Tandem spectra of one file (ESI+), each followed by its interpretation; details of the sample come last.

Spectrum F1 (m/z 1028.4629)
99.0662 6
111.0802 100 C7H11O+
123.0800 26 C8H11O+
135.0806 7 C9H11O+
137.0958 7 C9H13O+
139.0750 31 C8H11O2+
145.0607 27 C5H9N2O3+
145.1015 10 C11H13+
148.9798 5
149.0956 8 C10H13O+
165.0912 25 C10H13O2+
177.0331 13
179.0486 9
183.1164 9 C14H15+
197.1317 7 C15H17+
239.1426 7
297.1854 7
323.2013 7 C22H27O2+
327.8854 6
341.2142 9 C19H33O3S+
369.2053 42
387.2178 11
481.2957 35
499.3048 46
673.3322 6
741.2103 7
747.4517 7
944.0846 7
Result: Tentative composition C48H74N3O19S+. Likely class: Steroids and steroid derivatives. Estimated probability 0.73. Observed at 3.0 min.

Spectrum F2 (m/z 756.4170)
111.0805 28 C7H11O+
139.0755 4 C8H11O2+
165.0911 7 C10H13O2+
183.1165 6 C14H15+
189.1267 7 C13H17O+
283.1676 6 C19H23O2+
315.1960 4 C20H27O3+
323.2013 7 C22H27O2+
341.2085 5
369.2056 20 C23H29O4+
387.2177 16 C23H31O5+
481.2905 24
499.3050 100 C30H43O6+
Result: Ion C38H62NO14+, likely [M+NH4]+ of C38H58O14; structure open. Likely class: Steroids and steroid derivatives. Estimated probability 0.71. Observed at 3.2 min.
Possible structures for C38H58O14 [M+NH4]+ (probability): CC(=O)OC(C)(C)C=CC(=O)C(C)(O)C1C(O)CC2(C)C3C(O)C=C4C(CC(OC5OC(CO)C(O)C(O)C5O)C(O)C4(C)C)C3(C)C(=O)CC12C (in silico) (0.10); not listed (0.90)

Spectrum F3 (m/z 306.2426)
91.0542 43 C7H7+
214.1800 25 C12H24NO2+ loss of C7H8
306.2421 100 C19H32NO2+ (precursor)
Result: Ion C19H32NO2+, likely [M]+ of C19H32NO2; structure open. Estimated probability 0.87. Observed at 3.3 min.
Possible structures (probability): C[N+](C)(CCCCCCCCCC(=O)O)Cc1ccccc1 as [M]+ (in silico) (0.16); O=C(O)CCCCCCCCCCCNCc1ccccc1 as [M+H]+ (in silico) (0.03); not listed (0.81)

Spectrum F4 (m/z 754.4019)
95.0489 5 C6H7O+
95.0853 5 C7H11+
109.0647 100 C7H9O+
111.0803 36 C7H11O+
121.0652 6 C8H9O+
125.0597 9 C7H9O2+
133.1007 5 C10H13+
137.0597 29 C8H9O2+
144.9380 4
147.1162 7 C11H15+
149.0965 5 C10H13O+
159.1168 5 C12H15+
161.0958 6 C11H13O+
163.0756 8 C10H11O2+
169.0858 23 C9H13O3+
171.1167 7 C13H15+
173.0952 4 C12H13O+
175.1118 9 C12H15O+
177.0912 7 C11H13O2+
187.1113 9 C13H15O+
189.1271 8 C13H17O+
199.1471 5 C15H19+
229.0120 4
307.2054 9 C22H27O+
367.2282 5
479.2776 47
481.2892 4
497.2893 29 C30H41O6+
521.2887 7
539.2955 28
557.3112 33 C32H45O8+ loss of C6H15NO6
Result: Tentative composition C38H60NO14+. Estimated probability 0.86. Observed at 3.3 min.

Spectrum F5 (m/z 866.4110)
97.0647 24 C6H9O+
107.0854 7 C8H11+
111.0803 100 C7H11O+
113.0958 9 C7H13O+
119.0856 7 C9H11+
123.0803 30 C8H11O+
135.0800 12 C9H11O+
137.0954 10 C9H13O+
139.0751 42 C8H11O2+
145.0608 32 C5H9N2O3+
147.0800 7 C10H11O+
147.1171 7 C11H15+
159.1168 9 C12H15+
162.0214 10 C5H8NO3S+
163.1114 7 C11H15O+
165.0915 21 C10H13O2+
171.1176 8
177.0330 27
179.0475 10
183.1166 20 C14H15+
187.1122 9 C13H15O+
231.0429 8
237.1640 7
265.1575 10
281.1896 9
283.1689 7
297.1838 11
309.1842 7
315.1945 11 C20H27O3+
323.2004 12
369.2066 40
387.2166 39
439.2817 7
481.2935 72
499.3045 89
788.3784 13 C40H58N3O11S+ loss of C2H6O3
Result: Tentative composition C42H64N3O14S+. Estimated probability 0.61. Observed at 3.4 min.
Possible structures for C42H63N3O14S [M+H]+ (probability): CC(=O)OC(C)(C)C(CC(=O)C(C)(O)C1C(O)CC2(C)C3CC=C4C(CC(O)C(=O)C4(C)C)C3(C)C(=O)CC12C)SCC(NC(=O)CCC(N)C(=O)O)C(=O)NCC(=O)O (in silico) (0.15); not listed (0.85)

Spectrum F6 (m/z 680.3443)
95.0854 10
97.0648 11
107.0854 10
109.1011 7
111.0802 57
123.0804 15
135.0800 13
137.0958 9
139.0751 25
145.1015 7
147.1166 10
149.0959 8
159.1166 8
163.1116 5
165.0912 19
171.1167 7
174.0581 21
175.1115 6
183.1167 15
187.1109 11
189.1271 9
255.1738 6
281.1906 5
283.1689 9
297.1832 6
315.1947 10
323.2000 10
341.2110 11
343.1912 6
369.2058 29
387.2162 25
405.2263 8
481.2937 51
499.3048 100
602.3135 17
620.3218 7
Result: Fragments with one fitting formula: 171.1167 C13H15+, 163.1116 C11H15O+, 159.1166 C12H15+, 149.0959 C10H13O+, 147.1166 C11H15+, 145.1015 C11H13+, 123.0804 C8H11O+, 109.1011 C8H13+, 107.0854 C8H11+, 97.0648 C6H9O+, 95.0854 C7H11+. Tentative formulas, best first: C38H50NO10+ (95% of fragment height). Observed at 3.4 min.

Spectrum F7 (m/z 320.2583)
91.0541 52 C7H7+
228.1956 27 C13H26NO2+ loss of C7H8
320.2578 100 C20H34NO2+ (precursor)
Result: Ion C20H34NO2+, likely [M]+ of C20H34NO2; structure open. Likely class: Benzene and substituted derivatives. Estimated probability 0.85. Observed at 3.6 min.
Possible structures for C20H34NO2 [M]+ (probability): C[N+](C)(CCCCCCCCCCC(=O)O)Cc1ccccc1 (in silico) (0.16); not listed (0.84)

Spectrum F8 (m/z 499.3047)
93.0697 20 C7H9+
95.0490 100 C6H7O+
95.0855 15 C7H11+
96.0523 40
97.0647 88 C6H9O+
98.0680 29
105.0700 24 C8H9+
107.0854 25 C8H11+
111.0802 53 C7H11O+
112.0838 24
119.0854 14 C9H11+
121.1008 14 C9H13+
123.0800 14 C8H11O+
133.1010 23 C10H13+
134.1043 16
135.0800 15 C9H11O+
137.0963 17 C9H13O+
145.1012 20 C11H13+
146.1042 20
147.1167 26 C11H15+
148.1197 21
151.1118 16 C10H15O+
157.1008 17 C12H13+
159.1177 17
160.1198 17
161.0959 50 C11H13O+
162.0993 35
171.1165 17 C13H15+
172.1199 15
175.1111 15 C12H15O+
176.1158 15
189.1275 33 C13H17O+
190.1302 28
447.2794 14
465.2902 48
483.3009 75
Result: Ion C30H43O6+, likely [M+H]+ of C30H42O6; structure open. Likely class: Steroids and steroid derivatives. Estimated probability 0.78. Observed at 3.7 min.
Possible structures for C30H42O6 [M+H]+ (probability): C=C(C)C=CC(=O)C(C)(O)C1C(O)CC2(C)C3CC=C4C(CC(O)C(=O)C4(C)C)C3(C)C(=O)CC12C (0.14); not listed (0.86)

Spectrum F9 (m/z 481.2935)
93.0698 11 C7H9+
95.0490 100 C6H7O+
96.0524 45
97.0649 32 C6H9O+
98.0681 13
105.0697 17 C8H9+
106.0732 10
107.0855 13 C8H11+
108.0885 9
109.1012 8 C8H13+
111.0802 18 C7H11O+
112.0837 9
123.0802 16 C8H11O+
133.1009 13 C10H13+
135.0803 11 C9H11O+
145.1014 14 C11H13+
146.1044 12
147.1167 26 C11H15+
148.1204 16
157.1009 8 C12H13+
159.1169 12 C12H15+
160.1204 12
161.0961 9 C11H13O+
162.1355 9
171.1174 14 C13H15+
172.1199 13
175.1116 11 C12H15O+
176.1151 9
188.1146 10
189.1277 23 C13H17O+
190.1304 26
191.1339 11
405.2714 10
423.2805 12
447.2802 12
465.2914 40
Result: Tentative composition C30H41O5+. Estimated probability 0.82. Observed at 3.7 min.
Possible structures for C30H44O7 [M+H-2H2O]+ (probability): Cucurbitacin D, CC(C)(O)C=CC(=O)C(C)(O)C1C(O)CC2(C)C3CC=C4C(CC(O)C(=O)C4(C)C)C3(C)C(=O)CC12C (0.10); not listed (0.90)

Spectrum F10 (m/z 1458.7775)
95.0490 14 C6H7O+
97.0647 10 C6H9O+
107.0854 4 C8H11+
111.0804 8 C7H11O+
123.0802 5 C8H11O+
139.0751 4 C8H11O2+
145.1010 5 C11H13+
147.1166 5 C11H15+
151.1115 5 C10H15O+
159.1166 5 C12H15+
161.0960 12 C11H13O+
161.1322 4 C12H17+
175.1115 5 C12H15O+
187.1114 5 C13H15O+
189.1271 9 C13H17O+
231.1014 5 C14H15O3+
241.1584 5 C17H21O+
265.1946 5 C20H25+
325.2147 5 C22H29O2+
403.2628 4 C28H35O2+
421.2727 6 C28H37O3+
445.2731 6 C30H37O3+
463.2835 38 C30H39O4+
481.2941 100 C30H41O5+
499.3046 52 C30H43O6+
Result: [2M+NH4]+ of C38H56O13; probably Cucurbitacin B 2-O-beta-D-glucoside, CC(=O)OC(C)(C)C=CC(=O)C(C)(O)C1C(O)CC2(C)C3CC=C4C(CC(OC5OC(CO)C(O)C(O)C5O)C(=O)C4(C)C)C3(C)C(=O)CC12C or a near isomer. Likely class: Steroids and steroid derivatives. This ion alone may not settle the call. Estimated probability 0.71. Observed at 3.7 min.

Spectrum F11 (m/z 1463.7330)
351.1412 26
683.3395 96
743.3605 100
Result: Tentative composition C76H112NaO26+. Much of the strong signal is not assigned to this ion. Observed at 3.7 min.

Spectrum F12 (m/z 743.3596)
351.1410 25 C16H24NaO7+
683.3392 100 C36H52NaO11+ loss of C2H4O2
743.3597 67 C38H56NaO13+ (precursor)
Result: [M+Na]+ of C38H56O13; probably Cucurbitacin B 2-O-beta-D-glucoside, CC(=O)OC(C)(C)C=CC(=O)C(C)(O)C1C(O)CC2(C)C3CC=C4C(CC(OC5OC(CO)C(O)C(O)C5O)C(=O)C4(C)C)C3(C)C(=O)CC12C or a near isomer. Likely class: Steroids and steroid derivatives. Estimated probability 0.79. Observed at 3.8 min.
Possible structures for C38H56O13 [M+Na]+ (probability): Cucurbitacin B 2-O-beta-D-glucoside, CC(=O)OC(C)(C)C=CC(=O)C(C)(O)C1C(O)CC2(C)C3CC=C4C(CC(OC5OC(CO)C(O)C(O)C5O)C(=O)C4(C)C)C3(C)C(=O)CC12C (0.27); CC(=O)OC(C)(C)C=CC(=O)C(C)(O)C1C(O)CC2(C)C3CC=C4C(CC5OC6OC(CO)C(O)C(O)C6OC5(O)C4(C)C)C3(C)C(=O)CC12C (0.05); not listed (0.68)

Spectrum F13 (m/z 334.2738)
91.0541 46 C7H7+
242.2110 27 C14H28NO2+ loss of C7H8
334.2734 100 C21H36NO2+ (precursor)
Result: Ion C21H36NO2+, likely [M]+ of C21H36NO2; structure open. Estimated probability 0.74. Observed at 3.9 min.
Possible structures (probability): benzyl-(2-decoxy-2-oxoethyl)-dimethylazanium, CCCCCCCCCCOC(=O)C[N+](C)(C)Cc1ccccc1 as [M]+ (0.36); benzyl N-tridecylcarbamate, CCCCCCCCCCCCCNC(=O)OCc1ccccc1 as [M+H]+ (0.12); benzyl-dimethyl-(3-nonoxy-3-oxopropyl)azanium, CCCCCCCCCOC(=O)CC[N+](C)(C)Cc1ccccc1 as [M]+ (0.08); not listed (0.44)

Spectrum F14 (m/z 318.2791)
91.0542 46 C7H7+
226.2166 32 C14H28NO+ loss of C7H8
318.2787 100 C21H36NO+ (precursor)
Result: Ion C21H36NO+, likely [M]+ of C21H36NO; structure open. Likely class: Benzene and substituted derivatives. Estimated probability 0.88. Observed at 4.1 min.
Possible structures for C21H36NO [M]+ (probability): CC(=O)CCCCCCCCCC[N+](C)(C)Cc1ccccc1 (in silico) (0.21); not listed (0.79)

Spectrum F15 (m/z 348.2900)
91.0542 38 C7H7+
256.2271 27 C15H30NO2+ loss of C7H8
348.2896 100 C22H38NO2+ (precursor)
Result: [M]+ of C22H38NO2; a weak lead is Benzyl-(1-methoxycarbonyl-undecyl)-dimethyl-ammonium, CCCCCCCCCCC(C(=O)OC)[N+](C)(C)Cc1ccccc1 or something close to it. Estimated probability 0.65. Observed at 4.1 min.
Possible structures for C22H38NO2 [M]+ (probability): Benzyl-(1-methoxycarbonyl-undecyl)-dimethyl-ammonium, CCCCCCCCCCC(C(=O)OC)[N+](C)(C)Cc1ccccc1 (0.65); trimethyl-(1-oxo-1-phenylmethoxydodecan-2-yl)azanium, CCCCCCCCCCC(C(=O)OCc1ccccc1)[N+](C)(C)C (0.15); not listed (0.20)

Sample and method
Source: Cucumis melo
Mass spectrometer: Q Exactive
Treatment: Bacillus subtilis eps mutant
Root section: extremo
Extract: methanol
Time: 5 days after seed treatment
Material: radicle section (root)
Dataset: Roots metabolome analysis bacteria
